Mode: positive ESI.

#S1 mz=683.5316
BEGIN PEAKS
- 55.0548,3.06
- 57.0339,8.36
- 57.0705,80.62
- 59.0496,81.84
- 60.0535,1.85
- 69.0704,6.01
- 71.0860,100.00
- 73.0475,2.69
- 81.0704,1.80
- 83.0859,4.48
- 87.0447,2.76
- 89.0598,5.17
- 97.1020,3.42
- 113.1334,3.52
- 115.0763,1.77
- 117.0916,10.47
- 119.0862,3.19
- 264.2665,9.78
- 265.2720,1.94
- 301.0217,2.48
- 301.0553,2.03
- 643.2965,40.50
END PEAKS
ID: Best ion formula, uncertain: C36H75O11+. This ion alone may not settle the call. Confidence 0.53.
Peaks: 117.0916 C6H13O2+ | 89.0598 C4H9O2+ | 83.0859 C6H11+ | 71.0860 C5H11+ | 69.0704 C5H9+ | 59.0496 C3H7O+ | 57.0705 C4H9+ | 57.0339 C3H5O+

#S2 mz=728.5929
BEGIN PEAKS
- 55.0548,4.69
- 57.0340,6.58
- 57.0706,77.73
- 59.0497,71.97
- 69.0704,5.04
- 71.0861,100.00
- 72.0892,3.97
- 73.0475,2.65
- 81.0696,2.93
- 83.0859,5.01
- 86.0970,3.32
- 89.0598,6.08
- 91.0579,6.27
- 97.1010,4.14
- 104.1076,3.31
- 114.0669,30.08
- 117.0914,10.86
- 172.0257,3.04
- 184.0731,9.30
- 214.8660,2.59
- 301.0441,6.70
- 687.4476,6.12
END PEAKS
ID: Low-mass fragments fit 117.0914 C6H13O2+, 114.0669 C4H8N3O+, 89.0598 C4H9O2+, 83.0859 C6H11+, 71.0861 C5H11+, 69.0704 C5H9+, 59.0497 C3H7O+, 57.0706 C4H9+, 57.0340 C3H5O+. Tentative formulas, best first: C44H78N3O5+, score 0.09.

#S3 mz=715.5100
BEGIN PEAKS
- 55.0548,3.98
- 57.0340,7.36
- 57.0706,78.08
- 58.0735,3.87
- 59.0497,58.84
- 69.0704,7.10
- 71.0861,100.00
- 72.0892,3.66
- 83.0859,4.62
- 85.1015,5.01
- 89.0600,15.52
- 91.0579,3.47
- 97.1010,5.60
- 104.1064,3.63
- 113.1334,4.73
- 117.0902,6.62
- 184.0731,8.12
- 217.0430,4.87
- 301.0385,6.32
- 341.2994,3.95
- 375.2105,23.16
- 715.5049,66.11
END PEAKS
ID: Low-mass fragments fit 97.1010 C7H13+, 89.0600 C4H9O2+, 85.1015 C6H13+, 71.0861 C5H11+, 69.0704 C5H9+, 59.0497 C3H7O+, 57.0706 C4H9+, 57.0340 C3H5O+.

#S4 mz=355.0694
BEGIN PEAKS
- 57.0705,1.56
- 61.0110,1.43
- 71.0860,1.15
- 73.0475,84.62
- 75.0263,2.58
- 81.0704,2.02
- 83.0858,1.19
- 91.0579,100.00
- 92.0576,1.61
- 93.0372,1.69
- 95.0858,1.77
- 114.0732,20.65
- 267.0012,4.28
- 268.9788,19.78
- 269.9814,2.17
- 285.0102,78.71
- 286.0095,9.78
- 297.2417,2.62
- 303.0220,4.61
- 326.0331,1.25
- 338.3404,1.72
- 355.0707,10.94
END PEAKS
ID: Likely siloxane background ion. Confidence 0.95.

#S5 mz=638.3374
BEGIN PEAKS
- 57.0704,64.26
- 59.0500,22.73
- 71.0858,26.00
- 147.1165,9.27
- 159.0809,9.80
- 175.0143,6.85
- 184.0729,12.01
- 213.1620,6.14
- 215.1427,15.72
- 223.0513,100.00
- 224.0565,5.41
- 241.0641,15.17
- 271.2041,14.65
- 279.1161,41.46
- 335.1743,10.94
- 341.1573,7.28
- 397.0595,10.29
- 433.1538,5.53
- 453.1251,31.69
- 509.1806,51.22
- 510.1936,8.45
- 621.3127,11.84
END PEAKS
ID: [M+NH4]+ of C33H50O7P2; best candidate, uncertain: CC(C)(C)c1ccc(OP2OCC3(CO2)COP(=O)(Oc2ccc(C(C)(C)C)cc2C(C)(C)C)OC3)c(C(C)(C)C)c1. Confidence 0.52.
Peaks: 621.3127 C33H51O7P2+ loss of NH3 | 453.1251 C21H27O7P2+ | 279.1161 C15H20O3P+ | 241.0641 C11H14O4P+ | 223.0513 C4H17O6P2+ | 184.0729 C9H12O4+• | 159.0809 C11H11O+ | 147.1165 C11H15+ | 71.0858 C5H11+ | 59.0500 C3H7O+ | 57.0704 C4H9+
Possible structures for C33H50O7P2 [M+NH4]+ (probability): CC(C)(C)c1ccc(OP2OCC3(CO2)COP(=O)(Oc2ccc(C(C)(C)C)cc2C(C)(C)C)OC3)c(C(C)(C)C)c1, p=0.52 | other, p=0.48

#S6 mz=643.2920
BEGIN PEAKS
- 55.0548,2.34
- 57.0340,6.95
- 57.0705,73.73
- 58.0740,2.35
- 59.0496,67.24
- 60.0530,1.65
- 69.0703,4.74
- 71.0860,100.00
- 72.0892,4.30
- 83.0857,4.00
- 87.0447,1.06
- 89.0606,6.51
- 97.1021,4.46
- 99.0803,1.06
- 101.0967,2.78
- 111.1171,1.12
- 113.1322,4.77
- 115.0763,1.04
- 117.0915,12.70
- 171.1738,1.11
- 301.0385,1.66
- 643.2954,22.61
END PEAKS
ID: [M+Na]+ of C33H50O7P2; best candidate, uncertain: CC(C)(C)c1ccc(OP2OCC3(CO2)COP(=O)(Oc2ccc(C(C)(C)C)cc2C(C)(C)C)OC3)c(C(C)(C)C)c1. This ion alone may not settle the call. Confidence 0.50.
Peaks: 643.2954 C33H50NaO7P2+ (precursor) | 117.0915 C6H13O2+ | 113.1322 C8H17+ | 97.1021 C7H13+ | 71.0860 C5H11+ | 69.0703 C5H9+ | 59.0496 C3H7O+ | 57.0705 C4H9+ | 57.0340 C3H5O+

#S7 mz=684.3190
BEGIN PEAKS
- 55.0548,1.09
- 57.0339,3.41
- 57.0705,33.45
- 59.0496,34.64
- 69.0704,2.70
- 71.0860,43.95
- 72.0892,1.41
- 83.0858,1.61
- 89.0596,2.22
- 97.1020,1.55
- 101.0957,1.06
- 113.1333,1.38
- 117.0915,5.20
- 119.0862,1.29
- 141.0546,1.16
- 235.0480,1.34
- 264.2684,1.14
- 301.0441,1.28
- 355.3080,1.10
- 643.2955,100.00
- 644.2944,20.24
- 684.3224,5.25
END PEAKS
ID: Low-mass fragments fit 117.0915 C6H13O2+, 71.0860 C5H11+, 59.0496 C3H7O+, 57.0705 C4H9+. Tentative formulas, best first: C31H51NNaO14+, score 0.08.

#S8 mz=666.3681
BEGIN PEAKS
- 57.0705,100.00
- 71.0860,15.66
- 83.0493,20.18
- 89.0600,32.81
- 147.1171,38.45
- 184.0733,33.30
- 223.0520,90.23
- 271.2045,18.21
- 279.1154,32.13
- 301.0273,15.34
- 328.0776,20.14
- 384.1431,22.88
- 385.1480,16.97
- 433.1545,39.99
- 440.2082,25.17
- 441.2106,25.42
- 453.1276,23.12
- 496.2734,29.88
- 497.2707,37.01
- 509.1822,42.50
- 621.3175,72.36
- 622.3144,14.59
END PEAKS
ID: Low-mass fragments fit 147.1171 C11H15+, 89.0600 C4H9O2+, 83.0493 C5H7O+, 71.0860 C5H11+, 57.0705 C4H9+.

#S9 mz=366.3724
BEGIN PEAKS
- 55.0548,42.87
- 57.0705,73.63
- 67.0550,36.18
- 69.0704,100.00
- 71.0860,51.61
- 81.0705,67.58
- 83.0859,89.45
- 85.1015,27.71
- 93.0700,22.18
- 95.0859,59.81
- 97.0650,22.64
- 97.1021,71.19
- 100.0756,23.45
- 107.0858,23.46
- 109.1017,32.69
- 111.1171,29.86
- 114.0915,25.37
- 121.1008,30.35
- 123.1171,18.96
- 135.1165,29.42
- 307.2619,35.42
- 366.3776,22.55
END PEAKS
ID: C24H48NO+; most likely C24H47NO as [M+H]+. No structure assigned. Class: Fatty Acyls. Confidence 0.95.
Peaks: 366.3776 C24H48NO+ (precursor) | 135.1165 C10H15+ | 123.1171 C9H15+ | 121.1008 C9H13+ | 114.0915 C6H12NO+ | 111.1171 C8H15+ | 109.1017 C8H13+ | 107.0858 C8H11+ | 100.0756 C5H10NO+ | 97.1021 C7H13+ | 97.0650 C6H9O+ | 95.0859 C7H11+ | 93.0700 C7H9+ | 85.1015 C6H13+ | 83.0859 C6H11+ | 81.0705 C6H9+ | 71.0860 C5H11+ | 69.0704 C5H9+ | 67.0550 C5H7+ | 57.0705 C4H9+ | 55.0548 C4H7+

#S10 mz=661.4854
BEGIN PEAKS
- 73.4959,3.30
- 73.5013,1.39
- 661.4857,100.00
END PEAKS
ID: Best ion formula, uncertain: C34H70NaO10+. This ion alone may not settle the call.

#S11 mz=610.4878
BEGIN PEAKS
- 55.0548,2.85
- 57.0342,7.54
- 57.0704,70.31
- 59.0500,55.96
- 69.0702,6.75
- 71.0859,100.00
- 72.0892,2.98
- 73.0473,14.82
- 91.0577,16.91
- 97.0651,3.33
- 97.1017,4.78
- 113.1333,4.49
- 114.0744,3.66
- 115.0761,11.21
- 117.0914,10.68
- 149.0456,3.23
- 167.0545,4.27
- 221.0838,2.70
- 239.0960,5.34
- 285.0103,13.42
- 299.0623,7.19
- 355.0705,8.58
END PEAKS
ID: Low-mass fragments fit 117.0914 C6H13O2+, 115.0761 C6H11O2+, 71.0859 C5H11+, 69.0702 C5H9+, 59.0500 C3H7O+, 57.0704 C4H9+, 57.0342 C3H5O+.

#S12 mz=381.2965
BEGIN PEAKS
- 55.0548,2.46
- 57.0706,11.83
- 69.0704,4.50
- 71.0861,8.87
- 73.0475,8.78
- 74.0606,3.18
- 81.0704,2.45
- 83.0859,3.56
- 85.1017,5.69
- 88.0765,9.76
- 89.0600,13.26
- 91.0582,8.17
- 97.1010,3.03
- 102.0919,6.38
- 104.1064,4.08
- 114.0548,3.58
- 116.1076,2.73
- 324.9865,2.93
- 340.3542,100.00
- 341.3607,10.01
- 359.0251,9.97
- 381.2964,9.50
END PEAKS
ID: Low-mass fragments fit 102.0919 C5H12NO+, 89.0600 C4H9O2+, 88.0765 C4H10NO+, 85.1017 C6H13+, 71.0861 C5H11+, 57.0706 C4H9+.

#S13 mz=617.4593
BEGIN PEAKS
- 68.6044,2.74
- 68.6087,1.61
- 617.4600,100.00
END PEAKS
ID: Ion formula C32H66NaO9+; adduct and structure open. This ion alone may not settle the call.

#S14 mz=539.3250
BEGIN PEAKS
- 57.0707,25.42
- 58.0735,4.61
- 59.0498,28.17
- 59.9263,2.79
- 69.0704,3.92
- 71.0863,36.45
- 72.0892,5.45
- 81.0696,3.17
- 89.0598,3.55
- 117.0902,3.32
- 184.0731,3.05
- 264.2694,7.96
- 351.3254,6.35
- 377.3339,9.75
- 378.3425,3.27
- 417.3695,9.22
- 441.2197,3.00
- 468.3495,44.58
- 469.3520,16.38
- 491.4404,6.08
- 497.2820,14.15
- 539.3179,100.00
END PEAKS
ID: Low-mass fragments fit 89.0598 C4H9O2+, 81.0696 C6H9+, 71.0863 C5H11+, 69.0704 C5H9+, 59.0498 C3H7O+, 57.0707 C4H9+.

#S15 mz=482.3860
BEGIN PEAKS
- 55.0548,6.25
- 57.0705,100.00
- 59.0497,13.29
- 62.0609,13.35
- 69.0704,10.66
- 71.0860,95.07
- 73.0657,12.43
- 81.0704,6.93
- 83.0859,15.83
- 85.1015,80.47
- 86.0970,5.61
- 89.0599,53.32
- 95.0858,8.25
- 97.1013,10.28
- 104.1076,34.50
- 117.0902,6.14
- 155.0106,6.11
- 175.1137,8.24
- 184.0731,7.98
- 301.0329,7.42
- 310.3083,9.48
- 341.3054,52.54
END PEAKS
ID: Low-mass fragments fit 104.1076 C5H14NO+, 97.1013 C7H13+, 95.0858 C7H11+, 89.0599 C4H9O2+, 86.0970 C5H12N+, 85.1015 C6H13+, 83.0859 C6H11+, 81.0704 C6H9+, 71.0860 C5H11+, 69.0704 C5H9+, 62.0609 C2H8NO+, 59.0497 C3H7O+, 57.0705 C4H9+, 55.0548 C4H7+.

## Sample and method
Source given for the study: Rattus norvegicus
Acquired on: Thermo Q Exactive HF-X Orbitrap
Method: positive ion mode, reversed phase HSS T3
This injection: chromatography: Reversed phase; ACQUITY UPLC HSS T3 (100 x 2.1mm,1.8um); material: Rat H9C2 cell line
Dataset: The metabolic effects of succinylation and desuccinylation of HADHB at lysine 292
